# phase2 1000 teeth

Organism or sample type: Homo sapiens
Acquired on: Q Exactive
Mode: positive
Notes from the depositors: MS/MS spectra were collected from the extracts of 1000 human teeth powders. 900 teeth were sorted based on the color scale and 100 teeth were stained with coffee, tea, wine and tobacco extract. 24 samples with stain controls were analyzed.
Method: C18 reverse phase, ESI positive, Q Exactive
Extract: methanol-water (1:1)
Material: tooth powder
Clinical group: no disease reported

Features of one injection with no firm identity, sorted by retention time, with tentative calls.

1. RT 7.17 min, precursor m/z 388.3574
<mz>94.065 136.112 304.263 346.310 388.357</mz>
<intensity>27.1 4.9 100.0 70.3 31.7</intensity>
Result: [M+H]+ of C26H45NO; a weak lead is N-[2,6-di(propan-2-yl)phenyl]tetradecanamide, CCCCCCCCCCCCCC(=O)Nc1c(C(C)C)cccc1C(C)C or something close to it. Likely class: Benzene and substituted derivatives.
Peaks: 94.065: C6H8N+ | 136.112: C9H14N+ | 304.263: C20H34NO+ | 346.310: C23H40NO+ | 388.357: C26H46NO+ (precursor)
Candidates for C26H45NO [M+H]+, with the chance of each: 0.51 N-[2,6-di(propan-2-yl)phenyl]tetradecanamide, CCCCCCCCCCCCCC(=O)Nc1c(C(C)C)cccc1C(C)C | 0.49 something else

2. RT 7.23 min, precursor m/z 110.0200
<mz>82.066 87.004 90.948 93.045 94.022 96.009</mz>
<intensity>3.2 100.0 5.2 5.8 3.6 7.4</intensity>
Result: Reads as magnesium adduct ion (MgC2H4N3O+).

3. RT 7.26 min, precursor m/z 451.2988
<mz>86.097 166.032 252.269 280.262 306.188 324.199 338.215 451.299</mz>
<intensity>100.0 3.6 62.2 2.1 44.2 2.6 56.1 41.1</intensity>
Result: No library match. Candidate ion formulas, none certain: C25H43N2O3S+, score 0.74. Top candidate: [M+H]+ of C25H42N2O3S. Under C25H43N2O3S+: assigned ions: 338.215 C19H32NO2S+, 306.188 C18H28NOS+, 252.269 C17H34N+, 86.097 C5H12N+.

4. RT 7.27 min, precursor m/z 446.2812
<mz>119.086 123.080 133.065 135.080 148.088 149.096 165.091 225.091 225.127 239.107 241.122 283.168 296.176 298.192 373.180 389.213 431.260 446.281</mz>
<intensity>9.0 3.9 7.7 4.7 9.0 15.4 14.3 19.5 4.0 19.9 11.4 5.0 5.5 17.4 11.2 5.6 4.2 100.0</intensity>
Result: Tentative composition C27H41ClNO2+. Likely class: Benzene and substituted derivatives. This scan alone may not settle the call.
Peaks: 119.086: C9H11+ | 123.080: C8H11O+ | 133.065: C9H9O+ | 135.080: C9H11O+ | 148.088: C7H15ClN+ | 149.096: C10H13O+ | 165.091: C10H13O2+ | 225.091: C15H13O2+ | 225.127: C16H17O+ | 239.107: C16H15O2+ | 241.122: C16H17O2+ | 298.192: C20H26O2+• | 389.213: C23H32ClNO2+• | 431.260: C26H38ClNO2+• | 446.281: C27H41ClNO2+ (precursor)
Candidates for C27H41ClNO2 [M]+, with the chance of each: 0.15 Strepthonium A, CC(C)(C)CC(C)(C)c1ccc(OCCOCC[N+](C)(C)Cc2ccccc2)c(Cl)c1 | 0.85 something else

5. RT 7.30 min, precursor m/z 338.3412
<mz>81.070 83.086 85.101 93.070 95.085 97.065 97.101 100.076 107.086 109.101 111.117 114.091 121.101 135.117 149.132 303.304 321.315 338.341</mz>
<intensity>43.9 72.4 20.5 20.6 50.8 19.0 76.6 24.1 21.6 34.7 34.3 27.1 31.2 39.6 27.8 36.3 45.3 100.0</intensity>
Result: C22H44NO+; most likely C22H43NO as [M+H]+. No structure assigned. Likely class: Fatty Acyls.
Peaks: 81.070: C6H9+ | 83.086: C6H11+ | 85.101: C6H13+ | 93.070: C7H9+ | 95.085: C7H11+ | 97.065: C6H9O+ | 97.101: C7H13+ | 100.076: C5H10NO+ | 107.086: C8H11+ | 109.101: C8H13+ | 111.117: C8H15+ | 114.091: C6H12NO+ | 121.101: C9H13+ | 135.117: C10H15+ | 149.132: C11H17+ | 303.304: C22H39+ | 321.315: C22H41O+ | 338.341: C22H44NO+ (precursor)

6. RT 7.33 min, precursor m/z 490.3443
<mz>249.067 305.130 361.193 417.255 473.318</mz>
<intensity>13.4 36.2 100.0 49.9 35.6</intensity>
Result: Tentative composition C29H49NO3P+. Likely class: Benzene and substituted derivatives.
Peaks: 249.067: C13H14O3P+ | 305.130: C17H22O3P+ | 361.193: C21H30O3P+ | 417.255: C25H38O3P+ | 473.318: C29H46O3P+
Candidates for C29H45O3P [M+NH4]+, with the chance of each: 0.30 bis(2,4-ditert-butylphenyl) methyl phosphite, COP(Oc1ccc(C(C)(C)C)cc1C(C)(C)C)Oc1ccc(C(C)(C)C)cc1C(C)(C)C | 0.11 CC(C)(C)c1ccc(OP(C)(=O)Oc2ccc(C(C)(C)C)cc2C(C)(C)C)c(C(C)(C)C)c1 | 0.59 something else

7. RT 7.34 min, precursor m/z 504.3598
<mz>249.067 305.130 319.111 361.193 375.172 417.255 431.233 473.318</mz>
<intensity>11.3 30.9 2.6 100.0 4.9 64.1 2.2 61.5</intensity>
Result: Tentative composition C30H51NO3P+. Another ion of the same compound would help confirm this.
Peaks: 249.067: C13H14O3P+ | 305.130: C17H22O3P+ | 361.193: C21H30O3P+ | 417.255: C25H38O3P+ | 473.318: C29H46O3P+

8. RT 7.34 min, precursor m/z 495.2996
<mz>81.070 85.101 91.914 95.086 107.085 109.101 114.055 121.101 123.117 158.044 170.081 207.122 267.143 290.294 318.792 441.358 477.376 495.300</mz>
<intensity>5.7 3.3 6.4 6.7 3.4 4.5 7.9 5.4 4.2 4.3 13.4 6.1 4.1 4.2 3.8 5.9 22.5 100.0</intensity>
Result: Tentative composition C29H45NaO3P+. Another ion of the same compound would help confirm this.

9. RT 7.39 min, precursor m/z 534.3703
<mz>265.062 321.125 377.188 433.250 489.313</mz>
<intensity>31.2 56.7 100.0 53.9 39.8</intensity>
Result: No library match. Candidate ion formulas, none certain: C31H53NO4P+, score 0.43. Neutral losses: C2H7N to 489.313.

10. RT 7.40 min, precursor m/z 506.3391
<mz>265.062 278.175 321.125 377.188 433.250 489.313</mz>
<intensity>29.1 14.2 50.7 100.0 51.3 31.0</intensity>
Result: Tentative composition C29H49NO4P+.
Peaks: 265.062: C13H14O4P+ | 321.125: C17H22O4P+ | 377.188: C21H30O4P+ | 433.250: C25H38O4P+ | 489.313: C29H46O4P+

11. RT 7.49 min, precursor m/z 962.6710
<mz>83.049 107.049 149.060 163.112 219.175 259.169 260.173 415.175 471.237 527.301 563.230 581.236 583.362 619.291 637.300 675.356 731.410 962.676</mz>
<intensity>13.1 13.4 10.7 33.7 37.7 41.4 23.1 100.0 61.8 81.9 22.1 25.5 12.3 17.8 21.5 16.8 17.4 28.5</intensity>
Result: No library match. Formula: undetermined. By mass alone: 163.112 C11H15O+, 107.049 C7H7O+, 83.049 C5H7O+.

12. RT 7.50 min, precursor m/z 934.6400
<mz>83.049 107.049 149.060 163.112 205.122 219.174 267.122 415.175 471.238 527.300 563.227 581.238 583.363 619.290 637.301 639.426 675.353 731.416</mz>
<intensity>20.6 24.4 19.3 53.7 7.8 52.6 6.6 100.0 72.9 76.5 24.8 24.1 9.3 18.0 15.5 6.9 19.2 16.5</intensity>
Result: [M+NH4]+ of C56H84O10, probably CC(C)(C)c1cc(CCC(=O)OCC(CO)(COC(=O)CCc2cc(C(C)(C)C)c(O)c(C(C)(C)C)c2)COC(=O)CCc2cc(C(C)(C)C)c(O)c(C(C)(C)C)c2)cc(C(C)(C)C)c1O.
Peaks: 83.049: C5H7O+ | 107.049: C7H7O+ hydroxybenzyl | 149.060: C9H9O2+ | 163.112: C11H15O+ | 205.122: C13H17O2+ | 219.174: C15H23O+ | 267.122: C14H19O5+ | 415.175: C23H27O7+ | 471.238: C27H35O7+ | 527.300: C31H43O7+ | 581.238: C32H37O10+ | 583.363: C35H51O7+ | 637.301: C36H45O10+ | 639.426: C39H59O7+
Candidates for C56H84O10 [M+NH4]+, with the chance of each: 0.75 CC(C)(C)c1cc(CCC(=O)OCC(CO)(COC(=O)CCc2cc(C(C)(C)C)c(O)c(C(C)(C)C)c2)COC(=O)CCc2cc(C(C)(C)C)c(O)c(C(C)(C)C)c2)cc(C(C)(C)C)c1O | 0.25 something else

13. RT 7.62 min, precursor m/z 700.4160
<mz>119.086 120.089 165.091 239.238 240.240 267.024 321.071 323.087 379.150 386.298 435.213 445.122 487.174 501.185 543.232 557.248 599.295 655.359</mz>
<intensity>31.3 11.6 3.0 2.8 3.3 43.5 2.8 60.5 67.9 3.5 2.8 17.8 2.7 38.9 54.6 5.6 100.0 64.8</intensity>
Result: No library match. Candidate ion formulas, none certain: C34H64NNaO10P+, score 0.26. Neutral losses: C2H7N to 655.359. By mass alone: 119.086 C9H11+.

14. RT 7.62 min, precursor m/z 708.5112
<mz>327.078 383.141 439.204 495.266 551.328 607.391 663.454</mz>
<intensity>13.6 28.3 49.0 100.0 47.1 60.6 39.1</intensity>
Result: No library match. Candidate ion formulas, none certain: C44H71NO4P+, score 0.23. Neutral losses: C2H7N to 663.454.

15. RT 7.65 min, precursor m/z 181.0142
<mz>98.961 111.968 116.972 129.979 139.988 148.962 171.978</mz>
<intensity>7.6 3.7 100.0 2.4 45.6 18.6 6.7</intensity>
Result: Reads as inorganic or metal-containing ion.

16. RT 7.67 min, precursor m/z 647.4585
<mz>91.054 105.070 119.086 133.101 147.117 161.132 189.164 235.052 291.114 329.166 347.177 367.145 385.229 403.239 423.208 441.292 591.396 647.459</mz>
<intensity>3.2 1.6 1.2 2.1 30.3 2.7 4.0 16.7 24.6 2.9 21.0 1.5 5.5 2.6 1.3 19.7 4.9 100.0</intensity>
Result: [M+H]+ of C42H63O3P; best candidate, uncertain: Irgafos 168, CC(C)(C)c1ccc(OP(Oc2ccc(C(C)(C)C)cc2C(C)(C)C)Oc2ccc(C(C)(C)C)cc2C(C)(C)C)c(C(C)(C)C)c1. Likely class: Benzene and substituted derivatives.
Peaks: 91.054: C7H7+ | 105.070: C8H9+ | 119.086: C9H11+ | 133.101: C10H13+ | 147.117: C11H15+ | 161.132: C12H17+ | 189.164: C14H21+ | 235.052: C12H12O3P+ | 291.114: C16H20O3P+ | 347.177: C20H28O3P+ | 367.145: C22H24O3P+ | 403.239: C24H36O3P+ | 423.208: C26H32O3P+ | 591.396: C38H56O3P+ | 647.459: C42H64O3P+ (precursor)
Candidates for C42H63O3P [M+H]+, with the chance of each: 0.62 Irgafos 168, CC(C)(C)c1ccc(OP(Oc2ccc(C(C)(C)C)cc2C(C)(C)C)Oc2ccc(C(C)(C)C)cc2C(C)(C)C)c(C(C)(C)C)c1 | 0.04 tris(3,5-ditert-butylphenyl) phosphite, CC(C)(C)c1cc(OP(Oc2cc(C(C)(C)C)cc(C(C)(C)C)c2)Oc2cc(C(C)(C)C)cc(C(C)(C)C)c2)cc(C(C)(C)C)c1 | 0.34 something else

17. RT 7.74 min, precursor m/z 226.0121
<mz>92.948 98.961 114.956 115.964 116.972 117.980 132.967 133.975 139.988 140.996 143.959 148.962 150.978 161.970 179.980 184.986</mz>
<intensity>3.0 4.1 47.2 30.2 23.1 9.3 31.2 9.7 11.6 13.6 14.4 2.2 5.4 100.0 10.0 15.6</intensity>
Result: Reads as inorganic or metal-containing ion.

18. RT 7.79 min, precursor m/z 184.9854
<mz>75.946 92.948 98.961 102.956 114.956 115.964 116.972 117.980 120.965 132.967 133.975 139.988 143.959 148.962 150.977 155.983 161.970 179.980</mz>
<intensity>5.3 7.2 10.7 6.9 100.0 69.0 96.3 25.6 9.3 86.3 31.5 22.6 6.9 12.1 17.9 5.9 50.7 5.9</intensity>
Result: Reads as inorganic or metal-containing ion.

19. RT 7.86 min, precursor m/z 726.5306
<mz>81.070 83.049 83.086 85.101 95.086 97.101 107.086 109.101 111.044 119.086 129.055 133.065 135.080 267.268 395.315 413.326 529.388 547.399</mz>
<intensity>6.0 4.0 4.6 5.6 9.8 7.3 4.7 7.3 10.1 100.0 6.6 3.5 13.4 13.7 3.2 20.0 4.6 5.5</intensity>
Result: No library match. Candidate ion formulas, none certain: C44H72NO7+, score 0.82. Top candidate: [M+H]+ of C44H71NO7. Under C44H72NO7+: fragments: 547.399 C33H55O6+, 529.388 C33H53O5+, 413.326 C24H45O5+, 267.268 C18H35O+, 135.080 C9H11O+, 129.055 C6H9O3+, 119.086 C9H11+, 111.044 C6H7O2+, 109.101 C8H13+, 107.086 C8H11+, 97.101 C7H13+, 95.086 C7H11+, 85.101 C6H13+, 83.086 C6H11+, 81.070 C6H9+.

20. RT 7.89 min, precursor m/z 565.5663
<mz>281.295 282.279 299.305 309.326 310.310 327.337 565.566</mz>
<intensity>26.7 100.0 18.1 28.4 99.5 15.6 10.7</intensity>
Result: [M+H]+ of C36H72N2O2; probably N-[2-(hexadecanoylamino)ethyl]octadecanamide, CCCCCCCCCCCCCCCCCC(=O)NCCNC(=O)CCCCCCCCCCCCCCC or a near isomer. Likely class: Fatty Acyls.
Peaks: 281.295: C18H37N2+ | 282.279: C18H36NO+ | 299.305: C18H39N2O+ | 309.326: C20H41N2+ | 310.310: C20H40NO+ | 327.337: C20H43N2O+ | 565.566: C36H73N2O2+ (precursor)
Candidates for C36H72N2O2 [M+H]+, with the chance of each: 0.73 N-[2-(hexadecanoylamino)ethyl]octadecanamide, CCCCCCCCCCCCCCCCCC(=O)NCCNC(=O)CCCCCCCCCCCCCCC | 0.27 something else

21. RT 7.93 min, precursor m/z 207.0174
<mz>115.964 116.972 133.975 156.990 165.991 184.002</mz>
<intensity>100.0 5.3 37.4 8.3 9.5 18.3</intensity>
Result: Reads as inorganic or metal-containing ion. This scan alone may not settle the call.

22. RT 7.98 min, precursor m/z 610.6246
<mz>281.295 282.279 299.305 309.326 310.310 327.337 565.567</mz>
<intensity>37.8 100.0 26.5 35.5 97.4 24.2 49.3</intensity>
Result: Tentative composition C38H80N3O2+. Another ion of the same compound would help confirm this.
Peaks: 281.295: C18H37N2+ | 282.279: C18H36NO+ | 299.305: C18H39N2O+ | 309.326: C20H41N2+ | 310.310: C20H40NO+ | 327.337: C20H43N2O+ | 565.567: C36H73N2O2+

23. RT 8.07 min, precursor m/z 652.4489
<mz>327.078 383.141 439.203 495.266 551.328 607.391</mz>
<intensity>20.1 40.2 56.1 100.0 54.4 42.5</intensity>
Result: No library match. Candidate ion formulas, none certain: C40H63NO4P+, score 0.25. Neutral losses: C2H7N to 607.391.

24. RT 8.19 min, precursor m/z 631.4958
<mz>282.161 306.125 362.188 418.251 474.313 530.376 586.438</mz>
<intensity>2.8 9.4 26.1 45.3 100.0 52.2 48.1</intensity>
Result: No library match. Candidate ion formulas, none certain: C38H68N2O3P+, score 0.15. Neutral losses: C2H7N to 586.438.

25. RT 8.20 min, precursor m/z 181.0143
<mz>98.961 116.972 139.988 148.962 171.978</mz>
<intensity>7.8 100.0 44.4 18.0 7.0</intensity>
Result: Reads as inorganic or metal-containing ion.
